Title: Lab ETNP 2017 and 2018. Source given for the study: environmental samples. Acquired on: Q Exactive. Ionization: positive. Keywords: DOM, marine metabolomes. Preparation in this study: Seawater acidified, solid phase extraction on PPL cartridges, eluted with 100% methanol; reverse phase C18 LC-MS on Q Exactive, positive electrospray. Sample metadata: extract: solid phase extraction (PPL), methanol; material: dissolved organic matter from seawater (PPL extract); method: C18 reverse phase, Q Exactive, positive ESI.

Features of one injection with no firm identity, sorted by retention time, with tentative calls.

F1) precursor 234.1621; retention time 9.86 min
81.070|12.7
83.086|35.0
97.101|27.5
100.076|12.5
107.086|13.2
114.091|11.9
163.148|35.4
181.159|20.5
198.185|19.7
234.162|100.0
Ion formula probably C12H25ClNO+. (p = 0.79).
Peak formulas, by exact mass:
- m/z 81.070 C6H9+ loss of C6H16ClNO
- m/z 83.086 C6H11+ loss of C6H14ClNO
- m/z 97.101 C7H13+ loss of C5H12ClNO
- m/z 100.076 C5H10NO+ loss of C7H15Cl
- m/z 107.086 C8H11+ loss of C4H14ClNO
- m/z 114.091 C6H12NO+ loss of C6H13Cl
- m/z 198.185 C12H24NO+ loss of HCl
- m/z 234.162 C12H25ClNO+ precursor

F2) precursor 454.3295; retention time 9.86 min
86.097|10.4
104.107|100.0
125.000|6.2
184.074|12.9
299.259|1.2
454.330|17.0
Likely the lipid LPC O-14:0 (C22H48NO6P, [M+H]+). (p = 0.80).
Peak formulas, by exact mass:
- m/z 86.097 C5H12N+
- m/z 104.107 C5H14NO+
- m/z 125.000 C2H6O4P+
- m/z 184.074 C5H15NO4P+
- m/z 454.330 C22H49NO6P+ precursor

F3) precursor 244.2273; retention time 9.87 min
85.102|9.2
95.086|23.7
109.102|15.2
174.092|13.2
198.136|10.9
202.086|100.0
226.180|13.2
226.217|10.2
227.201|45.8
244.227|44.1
The ion is C14H30NO2+.

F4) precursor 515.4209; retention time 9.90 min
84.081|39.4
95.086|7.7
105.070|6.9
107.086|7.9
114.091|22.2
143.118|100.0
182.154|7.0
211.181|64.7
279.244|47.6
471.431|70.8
Ion C32H55N2O3+, likely [M+H]+ of C32H54N2O3; structure open. Class: Prenol lipids. (p = 0.85).
Peak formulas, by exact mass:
- m/z 84.081 C5H10N+
- m/z 95.086 C7H11+
- m/z 105.070 C8H9+
- m/z 107.086 C8H11+
- m/z 114.091 C6H12NO+
- m/z 143.118 C7H15N2O+
- m/z 182.154 C11H20NO+
- m/z 211.181 C12H23N2O+
- m/z 279.244 C17H31N2O+
- m/z 471.431 C31H55N2O+ loss of CO2

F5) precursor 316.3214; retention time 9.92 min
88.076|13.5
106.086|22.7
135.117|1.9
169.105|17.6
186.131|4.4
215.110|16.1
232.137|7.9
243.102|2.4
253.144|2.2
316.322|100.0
Ion formula probably C19H42NO2+. A better scan would help confirm this.

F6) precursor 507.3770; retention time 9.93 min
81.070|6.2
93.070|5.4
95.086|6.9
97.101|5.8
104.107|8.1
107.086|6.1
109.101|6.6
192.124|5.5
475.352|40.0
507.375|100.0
Ion formula probably C27H52N2NaO5+. A better scan would help confirm this. (p = 0.83).
Peak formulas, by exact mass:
- m/z 81.070 C6H9+
- m/z 93.070 C7H9+
- m/z 95.086 C7H11+
- m/z 97.101 C7H13+
- m/z 104.107 C5H14NO+
- m/z 107.086 C8H11+
- m/z 109.101 C8H13+
- m/z 192.124 C8H18NO4+
- m/z 475.352 C26H48N2NaO4+ loss of CH4O
- m/z 507.375 C27H52N2NaO5+ precursor

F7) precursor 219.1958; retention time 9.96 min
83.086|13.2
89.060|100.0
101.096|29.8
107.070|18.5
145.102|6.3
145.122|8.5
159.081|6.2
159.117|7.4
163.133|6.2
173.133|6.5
[M+H]+ of C12H26O3; a weak lead is 1-[2-(2-butoxyethoxy)ethoxy]butane, CCCCOCCOCCOCCCC or something close to it. Class: Organooxygen compounds. (p = 0.51).
Peak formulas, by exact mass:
- m/z 83.086 C6H11+ loss of C6H16O3
- m/z 101.096 C6H13O+ loss of C6H14O2
- m/z 107.070 C4H11O3+ loss of C8H16
- m/z 145.122 C8H17O2+ loss of C4H10O
- m/z 163.133 C8H19O3+ loss of C4H8

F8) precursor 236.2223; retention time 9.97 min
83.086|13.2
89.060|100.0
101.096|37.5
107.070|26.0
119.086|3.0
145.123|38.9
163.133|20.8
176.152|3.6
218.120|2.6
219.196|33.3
[M+NH4]+ of C12H26O3, probably 1-[2-(2-butoxyethoxy)ethoxy]butane, CCCCOCCOCCOCCCC. Class: Organooxygen compounds. (p = 0.80).
Peak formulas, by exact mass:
- m/z 83.086 C6H11+ loss of C6H19NO3
- m/z 101.096 C6H13O+ (piece *CCOCCCC)
- m/z 107.070 C4H11O3+ loss of C8H19N
- m/z 163.133 C8H19O3+ (piece *OCCOCCOCCCC)
- m/z 219.196 C12H27O3+ loss of NH3
Possible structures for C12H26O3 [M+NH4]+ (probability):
- 1-[2-(2-butoxyethoxy)ethoxy]butane, CCCCOCCOCCOCCCC (0.80)
- other (0.20)

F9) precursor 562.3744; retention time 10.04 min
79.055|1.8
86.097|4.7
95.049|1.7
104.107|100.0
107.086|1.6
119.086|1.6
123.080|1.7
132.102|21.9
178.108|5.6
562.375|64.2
Ion formula probably C32H52NO7+. Class: Glycerolipids. (p = 0.85).
Peak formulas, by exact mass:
- m/z 86.097 C5H12N+
- m/z 104.107 C5H14NO+
- m/z 132.102 C6H14NO2+
- m/z 178.108 C7H16NO4+
- m/z 562.375 C32H52NO7+ precursor

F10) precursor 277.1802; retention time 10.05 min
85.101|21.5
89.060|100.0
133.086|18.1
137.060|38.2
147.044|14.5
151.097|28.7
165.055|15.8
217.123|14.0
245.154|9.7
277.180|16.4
Ion C17H25O3+, likely [M+H]+ of C17H24O3; structure open. (p = 0.78).
Peak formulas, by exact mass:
- m/z 85.101 C6H13+ loss of C11H12O3
- m/z 137.060 C8H9O2+ loss of C9H16O
- m/z 147.044 C9H7O2+ loss of C8H18O
- m/z 165.055 C9H9O3+ loss of C8H16
- m/z 217.123 C14H17O2+ loss of C3H8O
- m/z 245.154 C16H21O2+ loss of CH4O
- m/z 277.180 C17H25O3+ precursor

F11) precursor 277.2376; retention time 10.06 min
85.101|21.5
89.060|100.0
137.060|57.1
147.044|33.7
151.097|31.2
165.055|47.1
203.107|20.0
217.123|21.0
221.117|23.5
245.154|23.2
[M+H]+ of C15H32O4; a weak lead is 2-[2-(2-nonoxyethoxy)ethoxy]ethanol, CCCCCCCCCOCCOCCOCCO or something close to it.

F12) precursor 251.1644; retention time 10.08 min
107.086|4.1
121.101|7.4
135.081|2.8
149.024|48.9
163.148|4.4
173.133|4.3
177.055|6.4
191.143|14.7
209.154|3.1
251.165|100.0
Ion C15H23O3+, likely [M+H]+ of C15H22O3; structure open.

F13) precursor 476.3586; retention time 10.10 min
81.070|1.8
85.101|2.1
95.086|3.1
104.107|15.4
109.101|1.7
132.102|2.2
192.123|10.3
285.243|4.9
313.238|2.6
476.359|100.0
Ion formula probably C25H50NO7+. (p = 0.61).
Peak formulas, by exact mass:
- m/z 81.070 C6H9+
- m/z 85.101 C6H13+
- m/z 95.086 C7H11+
- m/z 104.107 C5H14NO+
- m/z 109.101 C8H13+
- m/z 132.102 C6H14NO2+
- m/z 192.123 C8H18NO4+
- m/z 285.243 C17H33O3+ loss of C8H17NO4
- m/z 313.238 C18H33O4+ loss of C7H17NO3
- m/z 476.359 C25H50NO7+ precursor
Possible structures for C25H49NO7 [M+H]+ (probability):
- CCCCCCCCCCCCCC(=O)OCC(O)COCC(OCC[N+](C)(C)C)C(=O)[O-] (in silico) (0.15)
- other (0.85)

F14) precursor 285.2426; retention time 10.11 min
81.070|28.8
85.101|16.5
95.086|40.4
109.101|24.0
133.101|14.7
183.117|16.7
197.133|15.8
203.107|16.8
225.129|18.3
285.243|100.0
Ion formula probably C17H33O3+. A better scan would help confirm this. (p = 0.87).
Peak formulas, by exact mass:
- m/z 81.070 C6H9+
- m/z 85.101 C6H13+
- m/z 95.086 C7H11+ loss of C10H22O3
- m/z 109.101 C8H13+ loss of C9H20O3
- m/z 133.101 C10H13+ loss of C7H20O3
- m/z 285.243 C17H33O3+ precursor

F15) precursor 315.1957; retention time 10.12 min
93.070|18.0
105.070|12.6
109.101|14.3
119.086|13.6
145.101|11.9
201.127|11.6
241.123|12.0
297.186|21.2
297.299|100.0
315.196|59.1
The ion is C20H27O3+. (p = 1.00).
Peak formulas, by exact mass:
- m/z 93.070 C7H9+
- m/z 105.070 C8H9+
- m/z 109.101 C8H13+
- m/z 119.086 C9H11+ loss of C11H16O3
- m/z 145.101 C11H13+ loss of C9H14O3
- m/z 201.127 C14H17O+ loss of C6H10O2
- m/z 241.123 C16H17O2+ loss of C4H10O
- m/z 297.186 C20H25O2+ loss of H2O
- m/z 315.196 C20H27O3+ precursor

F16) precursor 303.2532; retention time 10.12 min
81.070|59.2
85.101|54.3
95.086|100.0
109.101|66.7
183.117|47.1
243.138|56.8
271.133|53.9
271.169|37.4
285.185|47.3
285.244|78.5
Tentatively the lipid MG 14:0 (C17H34O4, [M+H]+). (p = 0.60).
Peak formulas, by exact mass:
- m/z 81.070 C6H9+
- m/z 85.101 C6H13+
- m/z 95.086 C7H11+
- m/z 109.101 C8H13+ loss of C9H22O4
- m/z 285.244 C17H33O3+ loss of H2O

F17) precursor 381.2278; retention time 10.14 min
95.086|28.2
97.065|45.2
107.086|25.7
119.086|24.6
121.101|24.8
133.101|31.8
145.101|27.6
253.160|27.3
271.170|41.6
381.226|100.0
Ion C21H33O6+, likely [M+H]+ of C21H32O6; structure open. (p = 0.84).
Peak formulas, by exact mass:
- m/z 95.086 C7H11+
- m/z 97.065 C6H9O+
- m/z 107.086 C8H11+
- m/z 119.086 C9H11+
- m/z 121.101 C9H13+
- m/z 133.101 C10H13+
- m/z 145.101 C11H13+
- m/z 253.160 C18H21O+ loss of C3H12O5
- m/z 271.170 C18H23O2+ loss of C3H10O4
- m/z 381.226 C21H33O6+ precursor

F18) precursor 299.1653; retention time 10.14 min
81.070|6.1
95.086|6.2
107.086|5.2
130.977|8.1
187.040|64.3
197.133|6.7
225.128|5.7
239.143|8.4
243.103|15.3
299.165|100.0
Likely calcium adduct ion: CaC14H26N3Na+. (p = 0.56)

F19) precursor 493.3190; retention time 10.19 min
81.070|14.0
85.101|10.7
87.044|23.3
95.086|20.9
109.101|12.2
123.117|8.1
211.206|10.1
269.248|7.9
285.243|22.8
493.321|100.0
Ranked ion formulas (unconfirmed): C25H49O7S+ 0.70. Top candidate: [M+H]+ of C25H48O7S. If C25H49O7S+: fragment formulas: 285.243 C17H33O3+, 269.248 C17H33O2+, 211.206 C14H27O+, 123.117 C9H15+, 109.101 C8H13+, 95.086 C7H11+, 87.044 C4H7O2+, 85.101 C6H13+, 81.070 C6H9+. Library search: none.

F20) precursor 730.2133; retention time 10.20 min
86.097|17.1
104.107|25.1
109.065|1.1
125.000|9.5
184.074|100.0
Low-mass fragments fit 104.107 C5H14NO+, 86.097 C5H12N+. Ranked ion formulas (unconfirmed): C36H37NNaO14+ 0.09. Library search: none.

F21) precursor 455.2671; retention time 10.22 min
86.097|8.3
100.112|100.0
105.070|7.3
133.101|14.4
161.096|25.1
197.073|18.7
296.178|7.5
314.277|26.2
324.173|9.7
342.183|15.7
Low-mass fragments fit 133.101 C10H13+, 105.070 C8H9+, 100.112 C6H14N+, 86.097 C5H12N+. Formula: undetermined. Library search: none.

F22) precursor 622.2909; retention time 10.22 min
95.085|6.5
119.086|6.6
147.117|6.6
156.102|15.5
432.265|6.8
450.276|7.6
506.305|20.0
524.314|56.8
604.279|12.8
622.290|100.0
Neutral losses: H3PO4 to 524.314. Low-mass fragments fit 156.102 C8H14NO2+, 147.117 C11H15+, 119.086 C9H11+, 95.085 C7H11+. Ranked ion formulas (unconfirmed): C33H46NNaO7P+ 0.39. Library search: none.

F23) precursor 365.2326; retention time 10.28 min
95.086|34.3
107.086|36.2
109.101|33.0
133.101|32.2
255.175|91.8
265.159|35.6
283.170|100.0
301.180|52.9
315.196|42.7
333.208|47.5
Ion C21H33O5+, likely [M+H]+ of C21H32O5; structure open. (p = 0.88).
Peak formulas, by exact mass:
- m/z 95.086 C7H11+
- m/z 107.086 C8H11+
- m/z 109.101 C8H13+
- m/z 133.101 C10H13+
- m/z 255.175 C18H23O+ loss of C3H10O4
- m/z 265.159 C19H21O+ loss of C2H12O4
- m/z 283.170 C19H23O2+ loss of C2H10O3
- m/z 301.180 C19H25O3+ loss of C2H8O2
- m/z 315.196 C20H27O3+ loss of CH6O2
- m/z 333.208 C20H29O4+ loss of CH4O

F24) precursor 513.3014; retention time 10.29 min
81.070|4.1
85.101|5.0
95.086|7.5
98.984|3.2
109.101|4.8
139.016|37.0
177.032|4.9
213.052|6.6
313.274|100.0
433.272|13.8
Low-mass fragments fit 95.086 C7H11+. Ranked ion formulas (unconfirmed): C29H46NaO4S+ 0.09. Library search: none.

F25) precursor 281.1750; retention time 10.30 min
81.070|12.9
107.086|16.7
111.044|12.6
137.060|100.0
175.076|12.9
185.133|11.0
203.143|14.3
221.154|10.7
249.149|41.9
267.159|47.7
Ion C16H25O4+, likely [M+H]+ of C16H24O4; structure open. (p = 0.85).
Peak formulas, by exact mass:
- m/z 81.070 C6H9+
- m/z 107.086 C8H11+ loss of C8H14O4
- m/z 111.044 C6H7O2+ loss of C10H18O2
- m/z 137.060 C8H9O2+ loss of C8H16O2
- m/z 185.133 C14H17+ loss of C2H8O4
- m/z 203.143 C14H19O+ loss of C2H6O3
- m/z 221.154 C14H21O2+ loss of C2H4O2
- m/z 249.149 C15H21O3+ loss of CH4O
- m/z 267.159 C15H23O4+ loss of CH2

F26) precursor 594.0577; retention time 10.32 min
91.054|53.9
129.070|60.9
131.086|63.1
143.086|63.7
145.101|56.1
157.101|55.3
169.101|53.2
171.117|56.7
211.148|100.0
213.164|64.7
Low-mass fragments fit 171.117 C13H15+, 169.101 C13H13+, 157.101 C12H13+, 145.101 C11H13+, 143.086 C11H11+, 131.086 C10H11+, 129.070 C10H9+, 91.054 C7H7+. Formula: undetermined. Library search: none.

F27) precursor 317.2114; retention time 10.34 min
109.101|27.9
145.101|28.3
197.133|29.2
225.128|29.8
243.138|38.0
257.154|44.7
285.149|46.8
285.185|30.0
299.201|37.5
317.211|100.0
The ion is C20H29O3+. (p = 1.00).
Peak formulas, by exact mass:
- m/z 109.101 C8H13+
- m/z 145.101 C11H13+ loss of C9H16O3
- m/z 197.133 C15H17+ loss of C5H12O3
- m/z 243.138 C16H19O2+ loss of C4H10O
- m/z 257.154 C17H21O2+ loss of C3H8O
- m/z 285.185 C19H25O2+ loss of CH4O
- m/z 299.201 C20H27O2+ loss of H2O
- m/z 317.211 C20H29O3+ precursor

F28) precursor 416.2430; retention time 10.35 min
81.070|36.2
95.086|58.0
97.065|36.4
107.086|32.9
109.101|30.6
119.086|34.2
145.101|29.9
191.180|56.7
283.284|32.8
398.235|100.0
Low-mass fragments fit 145.101 C11H13+, 119.086 C9H11+, 109.101 C8H13+, 107.086 C8H11+, 97.065 C6H9O+, 95.086 C7H11+, 81.070 C6H9+. Formula: undetermined. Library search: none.

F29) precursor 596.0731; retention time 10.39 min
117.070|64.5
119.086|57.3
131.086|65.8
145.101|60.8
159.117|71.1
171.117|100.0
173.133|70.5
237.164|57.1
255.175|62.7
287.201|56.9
Low-mass fragments fit 173.133 C13H17+, 171.117 C13H15+, 159.117 C12H15+, 145.101 C11H13+, 131.086 C10H11+, 119.086 C9H11+, 117.070 C9H9+. Formula: undetermined. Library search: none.

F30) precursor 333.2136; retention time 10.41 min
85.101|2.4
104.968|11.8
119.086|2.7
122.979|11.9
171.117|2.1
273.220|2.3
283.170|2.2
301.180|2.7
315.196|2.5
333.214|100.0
Likely calcium adduct ion: CaC16H37O2S+. (p = 0.55)

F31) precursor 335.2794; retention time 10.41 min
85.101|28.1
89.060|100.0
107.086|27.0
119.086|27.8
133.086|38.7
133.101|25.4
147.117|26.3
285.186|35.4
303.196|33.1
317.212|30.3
Ion formula probably C18H39O5+. (p = 0.53).
Peak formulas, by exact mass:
- m/z 85.101 C6H13+
- m/z 107.086 C8H11+
- m/z 119.086 C9H11+
- m/z 133.101 C10H13+
- m/z 147.117 C11H15+ loss of C7H24O5

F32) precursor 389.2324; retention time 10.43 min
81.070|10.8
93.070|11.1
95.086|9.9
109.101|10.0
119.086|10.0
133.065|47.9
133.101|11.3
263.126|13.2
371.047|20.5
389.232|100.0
The ion is C23H33O5+. A better scan would help confirm this. (p = 0.96).
Peak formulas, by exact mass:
- m/z 81.070 C6H9+
- m/z 93.070 C7H9+
- m/z 95.086 C7H11+
- m/z 109.101 C8H13+
- m/z 119.086 C9H11+
- m/z 133.065 C9H9O+
- m/z 133.101 C10H13+
- m/z 389.232 C23H33O5+ precursor

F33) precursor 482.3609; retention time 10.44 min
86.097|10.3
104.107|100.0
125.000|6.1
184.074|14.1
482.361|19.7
Likely the lipid LPC O-16:0 (C24H52NO6P, [M+H]+). (p = 0.84).
Peak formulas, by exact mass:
- m/z 86.097 C5H12N+
- m/z 104.107 C5H14NO+
- m/z 125.000 C2H6O4P+
- m/z 184.074 C5H15NO4P+
- m/z 482.361 C24H53NO6P+ precursor

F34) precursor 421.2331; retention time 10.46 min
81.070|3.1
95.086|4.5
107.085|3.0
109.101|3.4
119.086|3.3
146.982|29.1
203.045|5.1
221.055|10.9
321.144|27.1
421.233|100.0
[M+Na]+ of C18H39O7P; best candidate, uncertain: Tri(butoxyethyl)phosphate, CCCCOCCOP(=O)(OCCOCCCC)OCCOCCCC. A better scan would help confirm this. (p = 0.68).
Peak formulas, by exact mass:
- m/z 81.070 C6H9+
- m/z 95.086 C7H11+
- m/z 107.085 C8H11+
- m/z 109.101 C8H13+
- m/z 119.086 C9H11+
- m/z 146.982 C2H5NaO4P+
- m/z 203.045 C6H13NaO4P+
- m/z 221.055 C6H15NaO5P+
- m/z 321.144 C12H27NaO6P+ loss of C6H12O
- m/z 421.233 C18H39NaO7P+ precursor
Possible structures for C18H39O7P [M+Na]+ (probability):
- Tri(butoxyethyl)phosphate, CCCCOCCOP(=O)(OCCOCCCC)OCCOCCCC (0.71)
- tris[2-(2-methylpropoxy)ethyl] phosphate, CC(C)COCCOP(=O)(OCCOCC(C)C)OCCOCC(C)C (0.05)
- other (0.24)
